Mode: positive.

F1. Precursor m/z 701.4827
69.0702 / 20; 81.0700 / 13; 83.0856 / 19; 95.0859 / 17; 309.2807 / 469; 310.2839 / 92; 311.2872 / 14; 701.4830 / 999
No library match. Formula: undetermined. tR 26.1 min.

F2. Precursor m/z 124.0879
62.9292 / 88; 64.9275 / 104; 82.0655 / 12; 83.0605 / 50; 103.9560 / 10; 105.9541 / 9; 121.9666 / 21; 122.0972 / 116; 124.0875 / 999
Tentative composition C6H10N3+. tR 26.2 min.

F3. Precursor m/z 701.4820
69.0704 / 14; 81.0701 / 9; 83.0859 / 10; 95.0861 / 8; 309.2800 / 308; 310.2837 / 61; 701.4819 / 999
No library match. Formula: undetermined. tR 26.2 min.

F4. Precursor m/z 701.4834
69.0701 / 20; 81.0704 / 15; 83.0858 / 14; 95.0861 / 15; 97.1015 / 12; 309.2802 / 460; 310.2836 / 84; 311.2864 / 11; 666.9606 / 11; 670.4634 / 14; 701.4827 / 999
[M+Na]+ of C36H70O11; a weak lead is CCCCCCCCC=CCCCCCCCC(=O)OCCOCCOCCOCCOCCOCCOCCOCCOCCO or something close to it. Estimated probability 0.59. tR 26.1 min.
Peak assignments: 701.4827 precursor; 309.2802 C20H37O2+; 69.0701 C5H9+

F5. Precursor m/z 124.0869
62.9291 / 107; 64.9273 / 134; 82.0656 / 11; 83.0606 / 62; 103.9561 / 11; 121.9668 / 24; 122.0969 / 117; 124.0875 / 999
Tentative composition C6H10N3+. tR 26.1 min.

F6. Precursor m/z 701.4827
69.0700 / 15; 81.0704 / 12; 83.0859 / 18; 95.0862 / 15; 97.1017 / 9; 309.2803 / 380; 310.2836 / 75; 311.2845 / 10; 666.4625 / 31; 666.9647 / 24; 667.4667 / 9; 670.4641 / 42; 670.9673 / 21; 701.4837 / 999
[M+Na]+ of C36H70O11; a weak lead is CCCCCCCCC=CCCCCCCCC(=O)OCCOCCOCCOCCOCCOCCOCCOCCOCCO or something close to it. Estimated probability 0.59. tR 26.1 min.
Peak assignments: 701.4837 precursor; 309.2803 C20H37O2+; 95.0862 C7H11+; 83.0859 C6H11+

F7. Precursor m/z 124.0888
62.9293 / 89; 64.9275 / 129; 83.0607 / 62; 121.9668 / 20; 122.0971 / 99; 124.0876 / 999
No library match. Formula: undetermined. Small ions: 83.0607 C4H7N2+. tR 26.1 min.

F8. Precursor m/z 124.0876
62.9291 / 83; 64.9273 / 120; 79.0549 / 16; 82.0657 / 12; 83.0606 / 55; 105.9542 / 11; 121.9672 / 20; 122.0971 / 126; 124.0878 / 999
Tentative composition C6H10N3+. tR 26.2 min.

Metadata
Listed for the study as a whole: Alphaproteobacteria, Gammaproteobacteria, Epsilonproteobacteria, Rubrobacteridae
Acquired on: maXis
Preparation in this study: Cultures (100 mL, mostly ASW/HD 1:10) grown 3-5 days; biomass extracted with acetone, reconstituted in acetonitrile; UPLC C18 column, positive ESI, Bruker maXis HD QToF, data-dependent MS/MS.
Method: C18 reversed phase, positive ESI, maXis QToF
Material: bacterial cells
Extract: acetone extract of biomass
Study: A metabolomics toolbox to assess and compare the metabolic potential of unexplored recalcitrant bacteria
